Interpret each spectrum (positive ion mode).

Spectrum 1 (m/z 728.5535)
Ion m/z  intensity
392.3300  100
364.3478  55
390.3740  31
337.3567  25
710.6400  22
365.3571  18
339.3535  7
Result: Tentative composition C41H79NO7P+. Likely class: Glycerophospholipids. This scan alone may not settle the call. Estimated probability 0.80. Eluted at 58.9 min.
Fragment ions: m/z 392.3300 C28H42N+; m/z 390.3740 C26H48NO+

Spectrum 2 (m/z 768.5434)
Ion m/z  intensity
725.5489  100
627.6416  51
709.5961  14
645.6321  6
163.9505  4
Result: Ion formula C41H80NNaO8P+; adduct and structure open. This scan alone may not settle the call. Eluted at 59.0 min.

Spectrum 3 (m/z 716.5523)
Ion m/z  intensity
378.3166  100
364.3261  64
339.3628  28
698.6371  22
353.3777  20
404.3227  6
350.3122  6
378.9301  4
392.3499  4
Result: Ion formula C40H79NO7P+; adduct and structure open. This scan alone may not settle the call. Eluted at 59.0 min.

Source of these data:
Organism: Homo sapiens
Acquired on: LTQ Orbitrap Velos
Treatment: MERS-CoV delta16 mutant infection
Material: Calu-3 2B4 cells
Method: lipidomics, positive mode
Time: 3 hours
Title: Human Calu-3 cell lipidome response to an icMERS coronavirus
